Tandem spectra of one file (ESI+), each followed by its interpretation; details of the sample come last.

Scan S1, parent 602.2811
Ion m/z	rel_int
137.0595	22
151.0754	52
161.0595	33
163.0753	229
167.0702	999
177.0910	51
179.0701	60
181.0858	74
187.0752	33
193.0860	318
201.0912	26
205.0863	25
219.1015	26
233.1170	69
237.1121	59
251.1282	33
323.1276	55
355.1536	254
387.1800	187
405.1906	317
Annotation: Tentatively COc1cc(CC(CO)C(COC2OC(CO)C(O)C(O)C2O)Cc2cc(OC)c(O)c(OC)c2)cc(OC)c1O or a related isomer (C28H40O13, [M+NH4]+). Estimated probability 0.51. tR 4.3 min.
Structure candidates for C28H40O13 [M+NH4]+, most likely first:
- COc1cc(CC(CO)C(COC2OC(CO)C(O)C(O)C2O)Cc2cc(OC)c(O)c(OC)c2)cc(OC)c1O, p=23%
- COCC(Cc1cc(OC)c(O)c(OC)c1)C(COC1OC(CO)C(O)C(O)C1O)Cc1cc(O)c(O)c(OC)c1, p=4%
- COc1cc(CC(CO)C(CO)Cc2cc(OC)c(OC3OC(CO)C(O)C(O)C3O)c(OC)c2)cc(OC)c1O, p=3%
- something else, p=70%
Assigned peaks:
- m/z 151.0754 C9H11O2+
- m/z 163.0753 C10H11O2+
- m/z 167.0702 C9H11O3+
- m/z 177.0910 C11H13O2+
- m/z 179.0701 C10H11O3+
- m/z 181.0858 C10H13O3+
- m/z 193.0860 C11H13O3+
- m/z 233.1170 C14H17O3+
- m/z 237.1121 C13H17O4+
- m/z 323.1276 C20H19O4+
- m/z 405.1906 C22H29O7+

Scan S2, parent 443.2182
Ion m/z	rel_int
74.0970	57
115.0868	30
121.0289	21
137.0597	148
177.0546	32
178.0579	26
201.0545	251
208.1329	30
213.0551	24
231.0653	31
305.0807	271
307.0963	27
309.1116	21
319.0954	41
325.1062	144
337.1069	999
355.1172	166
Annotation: Tentative composition C24H31N2O6+. Much of the strong signal is not assigned to this ion. tR 4.3 min.

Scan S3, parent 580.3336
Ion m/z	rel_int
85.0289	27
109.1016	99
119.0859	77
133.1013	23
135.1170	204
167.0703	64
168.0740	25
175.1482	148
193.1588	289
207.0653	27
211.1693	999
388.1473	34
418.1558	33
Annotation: Tentative composition C27H50NO12+. Estimated probability 0.64. tR 4.4 min.
Assigned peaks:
- m/z 109.1016 C8H13+
- m/z 119.0859 C9H11+
- m/z 135.1170 C10H15+
- m/z 167.0703 C9H11O3+
- m/z 175.1482 C13H19+
- m/z 193.1588 C13H21O+
- m/z 211.1693 C13H23O2+

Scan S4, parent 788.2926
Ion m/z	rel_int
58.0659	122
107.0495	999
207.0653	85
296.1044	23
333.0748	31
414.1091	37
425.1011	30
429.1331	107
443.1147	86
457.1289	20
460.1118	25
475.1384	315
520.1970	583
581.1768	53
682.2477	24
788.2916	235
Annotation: Low-mass fragments fit 107.0495 C7H7O+, 58.0659 C3H8N+. No confident formula. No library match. tR 4.4 min.

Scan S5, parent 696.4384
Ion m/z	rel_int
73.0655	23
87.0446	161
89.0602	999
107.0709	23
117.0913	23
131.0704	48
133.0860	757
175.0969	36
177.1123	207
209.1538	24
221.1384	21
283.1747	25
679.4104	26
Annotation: [M+NH4]+ of C30H62O16, probably HO-PEG15-OH, OCCOCCOCCOCCOCCOCCOCCOCCOCCOCCOCCOCCOCCOCCOCCO. Class: Organooxygen compounds. Estimated probability 0.89. tR 4.4 min.
Structure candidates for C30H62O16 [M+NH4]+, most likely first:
- HO-PEG15-OH, OCCOCCOCCOCCOCCOCCOCCOCCOCCOCCOCCOCCOCCOCCOCCO, p=89%
- something else, p=11%
Assigned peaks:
- m/z 87.0446 C4H7O2+
- m/z 89.0602 C4H9O2+ (*CCOCCO)
- m/z 131.0704 C6H11O3+
- m/z 133.0860 C6H13O3+ (*CCOCCOCCO)
- m/z 177.1123 C8H17O4+ (*CCOCCOCCOCCO)

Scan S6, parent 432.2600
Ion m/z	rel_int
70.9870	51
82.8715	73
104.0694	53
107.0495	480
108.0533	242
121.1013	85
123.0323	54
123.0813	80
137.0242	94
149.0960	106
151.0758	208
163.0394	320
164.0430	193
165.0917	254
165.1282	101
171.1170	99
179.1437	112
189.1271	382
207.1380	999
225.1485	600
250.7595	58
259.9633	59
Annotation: Tentative composition C21H38NO8+. This scan alone may not settle the call. Estimated probability 0.83. tR 4.5 min.
Assigned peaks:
- m/z 107.0495 C7H7O+
- m/z 121.1013 C9H13+
- m/z 123.0813 C8H11O+
- m/z 137.0242 C7H5O3+
- m/z 149.0960 C10H13O+
- m/z 151.0758 C9H11O2+
- m/z 163.0394 C9H7O3+
- m/z 165.0917 C10H13O2+
- m/z 165.1282 C11H17O+
- m/z 171.1170 C13H15+
- m/z 179.1437 C12H19O+
- m/z 189.1271 C13H17O+
- m/z 207.1380 C13H19O2+
- m/z 225.1485 C13H21O3+

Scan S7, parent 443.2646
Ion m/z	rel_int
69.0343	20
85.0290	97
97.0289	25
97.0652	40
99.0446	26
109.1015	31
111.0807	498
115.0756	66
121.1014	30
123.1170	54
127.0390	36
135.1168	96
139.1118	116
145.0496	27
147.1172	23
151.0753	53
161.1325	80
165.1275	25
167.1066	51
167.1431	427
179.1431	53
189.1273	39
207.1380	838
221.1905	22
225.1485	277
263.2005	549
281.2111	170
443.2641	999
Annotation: Tentative composition C23H39O8+. Estimated probability 0.88. tR 4.5 min.
Assigned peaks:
- m/z 85.0290 C4H5O2+
- m/z 97.0652 C6H9O+
- m/z 111.0807 C7H11O+
- m/z 115.0756 C6H11O2+
- m/z 123.1170 C9H15+
- m/z 127.0390 C6H7O3+
- m/z 135.1168 C10H15+
- m/z 139.1118 C9H15O+
- m/z 151.0753 C9H11O2+
- m/z 161.1325 C12H17+
- m/z 167.1066 C10H15O2+
- m/z 167.1431 C11H19O+
- m/z 179.1431 C12H19O+
- m/z 189.1273 C13H17O+
- m/z 207.1380 C13H19O2+
- m/z 225.1485 C13H21O3+
- m/z 263.2005 C17H27O2+
- m/z 281.2111 C17H29O3+
- m/z 443.2641 C23H39O8+ precursor

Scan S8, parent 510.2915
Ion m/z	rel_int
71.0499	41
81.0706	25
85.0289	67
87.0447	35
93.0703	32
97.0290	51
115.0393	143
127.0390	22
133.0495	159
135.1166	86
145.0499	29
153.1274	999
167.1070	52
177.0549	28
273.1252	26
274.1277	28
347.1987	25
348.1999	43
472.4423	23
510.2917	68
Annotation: Tentative composition C23H44NO11+. Estimated probability 0.61. tR 4.5 min.
Assigned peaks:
- m/z 71.0499 C4H7O+
- m/z 85.0289 C4H5O2+
- m/z 97.0290 C5H5O2+
- m/z 115.0393 C5H7O3+
- m/z 133.0495 C5H9O4+
- m/z 135.1166 C10H15+
- m/z 153.1274 C10H17O+
- m/z 167.1070 C10H15O2+
- m/z 510.2917 C23H44NO11+ precursor

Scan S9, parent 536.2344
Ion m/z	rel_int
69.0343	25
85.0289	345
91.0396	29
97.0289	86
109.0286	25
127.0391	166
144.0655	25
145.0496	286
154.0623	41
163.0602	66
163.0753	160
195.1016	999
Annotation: Tentatively C=CCc1cc(OC)c(OC2OC(COC3OC(CO)C(O)C(O)C3O)C(O)C(O)C2O)c(OC)c1 or a related isomer (C23H34O13, [M+NH4]+). Estimated probability 0.52. tR 4.6 min.
Structure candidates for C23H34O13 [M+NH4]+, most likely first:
- C=CCc1cc(OC)c(OC2OC(COC3OC(CO)C(O)C(O)C3O)C(O)C(O)C2O)c(OC)c1, p=23%
- something else, p=77%
Assigned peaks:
- m/z 85.0289 C4H5O2+
- m/z 97.0289 C5H5O2+
- m/z 127.0391 C6H7O3+
- m/z 145.0496 C6H9O4+
- m/z 163.0602 C6H11O5+
- m/z 163.0753 C10H11O2+
- m/z 195.1016 C11H15O3+

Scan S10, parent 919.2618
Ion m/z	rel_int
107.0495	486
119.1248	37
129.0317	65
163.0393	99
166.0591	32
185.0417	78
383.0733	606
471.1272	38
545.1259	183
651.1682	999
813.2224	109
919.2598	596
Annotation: Tentative composition C44H48NaO20+. Estimated probability 0.52. tR 4.6 min.
Assigned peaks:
- m/z 107.0495 C7H7O+
- m/z 129.0317 C7H6NaO+
- m/z 163.0393 C9H7O3+
- m/z 185.0417 C6H10NaO5+
- m/z 383.0733 C18H16NaO8+
- m/z 545.1259 C24H26NaO13+
- m/z 919.2598 C44H48NaO20+ precursor

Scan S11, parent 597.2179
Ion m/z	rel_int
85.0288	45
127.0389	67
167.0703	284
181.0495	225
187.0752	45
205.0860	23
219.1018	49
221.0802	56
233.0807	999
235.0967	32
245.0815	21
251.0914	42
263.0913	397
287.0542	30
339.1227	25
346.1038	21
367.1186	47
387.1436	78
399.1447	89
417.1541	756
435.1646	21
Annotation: Tentatively COc1cc(C(=O)C2COC(c3cc(OC)c(OC4OC(CO)C(O)C(O)C4O)c(OC)c3)C2CO)cc(OC)c1O or a related isomer (C28H36O14, [M+H]+). Class: Lignan glycosides. Estimated probability 0.52. tR 4.6 min.
Assigned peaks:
- m/z 85.0288 C4H5O2+
- m/z 127.0389 C6H7O3+
- m/z 167.0703 C9H11O3+
- m/z 181.0495 C9H9O4+
- m/z 187.0752 C12H11O2+
- m/z 219.1018 C13H15O3+
- m/z 221.0802 C12H13O4+
- m/z 233.0807 C13H13O4+
- m/z 251.0914 C13H15O5+
- m/z 263.0913 C14H15O5+
- m/z 387.1436 C21H23O7+
- m/z 399.1447 C22H23O7+
- m/z 417.1541 C22H25O8+

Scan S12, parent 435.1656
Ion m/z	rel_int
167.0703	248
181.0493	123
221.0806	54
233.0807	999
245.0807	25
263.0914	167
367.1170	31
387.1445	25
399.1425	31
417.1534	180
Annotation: Tentatively Ciwujiatone, COc1cc(C(=O)C2COC(c3cc(OC)c(O)c(OC)c3)C2CO)cc(OC)c1O or a related isomer (C22H26O9, [M+H]+). Class: Furanoid lignans. Estimated probability 0.52. tR 4.6 min.
Structure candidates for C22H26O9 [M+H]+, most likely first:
- Ciwujiatone, COc1cc(C(=O)C2COC(c3cc(OC)c(O)c(OC)c3)C2CO)cc(OC)c1O, p=43%
- COc1cc(C2OCC3C2COC3(O)c2cc(OC)c(O)c(OC)c2)cc(OC)c1O (in silico), p=3%
- something else, p=54%
Assigned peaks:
- m/z 167.0703 C9H11O3+
- m/z 181.0493 C9H9O4+
- m/z 221.0806 C12H13O4+
- m/z 233.0807 C13H13O4+
- m/z 263.0914 C14H15O5+
- m/z 417.1534 C22H25O8+ (H2O lost)

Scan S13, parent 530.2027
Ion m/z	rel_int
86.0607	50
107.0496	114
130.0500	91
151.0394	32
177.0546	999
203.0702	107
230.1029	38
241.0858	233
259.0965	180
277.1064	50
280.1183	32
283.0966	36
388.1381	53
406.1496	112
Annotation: C27H32NO10+; most likely C27H31NO10 as [M+H]+. No structure assigned. Estimated probability 0.84. tR 4.6 min.
Assigned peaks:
- m/z 86.0607 C4H8NO+
- m/z 107.0496 C7H7O+
- m/z 130.0500 C5H8NO3+
- m/z 177.0546 C10H9O3+
- m/z 203.0702 C12H11O3+
- m/z 241.0858 C15H13O3+
- m/z 259.0965 C15H15O4+
- m/z 277.1064 C15H17O5+
- m/z 388.1381 C20H22NO7+
- m/z 406.1496 C20H24NO8+

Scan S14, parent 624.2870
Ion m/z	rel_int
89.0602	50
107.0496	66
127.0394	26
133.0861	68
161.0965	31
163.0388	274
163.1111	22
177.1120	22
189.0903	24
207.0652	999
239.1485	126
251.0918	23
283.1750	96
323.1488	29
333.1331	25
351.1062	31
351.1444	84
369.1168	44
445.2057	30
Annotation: Tentative composition C27H46NO15+. Estimated probability 0.81. tR 4.6 min.
Assigned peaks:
- m/z 89.0602 C4H9O2+
- m/z 107.0496 C7H7O+
- m/z 133.0861 C6H13O3+
- m/z 163.0388 C9H7O3+
- m/z 207.0652 C11H11O4+
- m/z 239.1485 C10H23O6+
- m/z 283.1750 C12H27O7+

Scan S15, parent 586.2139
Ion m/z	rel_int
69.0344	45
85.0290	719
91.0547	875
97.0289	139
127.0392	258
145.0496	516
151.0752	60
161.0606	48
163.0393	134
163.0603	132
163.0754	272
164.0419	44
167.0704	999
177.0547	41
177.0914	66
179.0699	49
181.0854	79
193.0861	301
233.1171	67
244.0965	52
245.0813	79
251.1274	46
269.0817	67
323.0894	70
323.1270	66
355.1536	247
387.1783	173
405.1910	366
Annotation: Tentative composition C26H36NO14+. Estimated probability 0.65. tR 4.6 min.
Assigned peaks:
- m/z 69.0344 C4H5O+
- m/z 85.0290 C4H5O2+
- m/z 91.0547 C7H7+
- m/z 97.0289 C5H5O2+
- m/z 127.0392 C6H7O3+
- m/z 145.0496 C6H9O4+
- m/z 151.0752 C9H11O2+
- m/z 161.0606 C10H9O2+
- m/z 163.0393 C9H7O3+
- m/z 163.0603 C6H11O5+
- m/z 163.0754 C10H11O2+
- m/z 167.0704 C9H11O3+
- m/z 177.0547 C10H9O3+
- m/z 177.0914 C11H13O2+
- m/z 179.0699 C10H11O3+
- m/z 181.0854 C10H13O3+
- m/z 193.0861 C11H13O3+
- m/z 233.1171 C14H17O3+
- m/z 244.0965 C14H14NO3+
- m/z 245.0813 C14H13O4+
- m/z 251.1274 C14H19O4+
- m/z 269.0817 C16H13O4+
- m/z 355.1536 C21H23O5+
- m/z 405.1910 C22H29O7+

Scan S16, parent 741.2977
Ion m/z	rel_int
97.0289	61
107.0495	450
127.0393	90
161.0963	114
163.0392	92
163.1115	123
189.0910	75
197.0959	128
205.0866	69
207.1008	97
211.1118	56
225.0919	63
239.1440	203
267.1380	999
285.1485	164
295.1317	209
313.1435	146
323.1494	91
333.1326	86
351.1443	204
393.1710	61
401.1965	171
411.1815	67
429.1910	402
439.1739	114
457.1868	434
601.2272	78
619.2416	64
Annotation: Tentative composition C35H49O17+. Estimated probability 0.61. tR 4.7 min.
Assigned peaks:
- m/z 97.0289 C5H5O2+
- m/z 107.0495 C7H7O+
- m/z 127.0393 C6H7O3+
- m/z 161.0963 C11H13O+
- m/z 163.0392 C9H7O3+
- m/z 163.1115 C11H15O+
- m/z 189.0910 C12H13O2+
- m/z 197.0959 C14H13O+
- m/z 205.0866 C12H13O3+
- m/z 207.1008 C12H15O3+
- m/z 211.1118 C15H15O+
- m/z 225.0919 C15H13O2+
- m/z 239.1440 C17H19O+
- m/z 267.1380 C18H19O2+
- m/z 285.1485 C18H21O3+
- m/z 295.1317 C19H19O3+
- m/z 313.1435 C19H21O4+
- m/z 323.1494 C17H23O6+
- m/z 333.1326 C18H21O6+
- m/z 351.1443 C18H23O7+
- m/z 393.1710 C24H25O5+
- m/z 401.1965 C23H29O6+
- m/z 411.1815 C24H27O6+
- m/z 429.1910 C24H29O7+
- m/z 439.1739 C25H27O7+
- m/z 457.1868 C25H29O8+
- m/z 619.2416 C31H39O13+

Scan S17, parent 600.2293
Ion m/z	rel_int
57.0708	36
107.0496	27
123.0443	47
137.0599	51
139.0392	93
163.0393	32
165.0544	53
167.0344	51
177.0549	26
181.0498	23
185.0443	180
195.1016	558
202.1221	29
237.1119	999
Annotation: Tentative composition C27H38NO14+. This scan alone may not settle the call. Estimated probability 0.85. tR 4.7 min.
Assigned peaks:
- m/z 123.0443 C7H7O2+
- m/z 137.0599 C8H9O2+
- m/z 139.0392 C7H7O3+
- m/z 165.0544 C9H9O3+
- m/z 167.0344 C8H7O4+
- m/z 185.0443 C8H9O5+
- m/z 195.1016 C11H15O3+
- m/z 237.1119 C13H17O4+

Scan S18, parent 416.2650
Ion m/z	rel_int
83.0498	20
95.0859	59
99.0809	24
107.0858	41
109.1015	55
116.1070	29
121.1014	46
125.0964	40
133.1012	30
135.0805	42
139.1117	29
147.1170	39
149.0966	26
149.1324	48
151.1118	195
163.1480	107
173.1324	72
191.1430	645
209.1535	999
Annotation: C21H38NO7+; most likely C21H34O7 as [M+NH4]+. No structure assigned. Estimated probability 0.86. tR 4.7 min.
Assigned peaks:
- m/z 95.0859 C7H11+
- m/z 107.0858 C8H11+
- m/z 109.1015 C8H13+
- m/z 121.1014 C9H13+
- m/z 135.0805 C9H11O+
- m/z 149.1324 C11H17+
- m/z 151.1118 C10H15O+
- m/z 163.1480 C12H19+
- m/z 173.1324 C13H17+
- m/z 191.1430 C13H19O+
- m/z 209.1535 C13H21O2+

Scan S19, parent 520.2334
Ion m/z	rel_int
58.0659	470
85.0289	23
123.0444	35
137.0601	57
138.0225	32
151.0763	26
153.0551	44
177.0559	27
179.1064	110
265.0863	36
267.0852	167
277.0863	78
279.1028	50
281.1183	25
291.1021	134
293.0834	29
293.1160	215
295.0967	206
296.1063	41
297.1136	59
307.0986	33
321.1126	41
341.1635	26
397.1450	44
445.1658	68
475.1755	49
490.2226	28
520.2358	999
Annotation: Mass differences fit C2H7N to 475.1755. Low-mass fragments fit 153.0551 C8H9O3+, 151.0763 C9H11O2+, 123.0444 C7H7O2+, 58.0659 C3H8N+. No confident formula. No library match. tR 4.8 min.

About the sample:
Species: Nandina domestica
Instrument: Orbitrap Fusion
Study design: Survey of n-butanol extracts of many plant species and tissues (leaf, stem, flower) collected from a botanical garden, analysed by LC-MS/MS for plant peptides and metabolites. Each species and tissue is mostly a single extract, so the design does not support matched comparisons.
Material: leaf
Setting: botanical garden, adult live plants
Title: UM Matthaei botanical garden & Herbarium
Keywords: Plant peptides
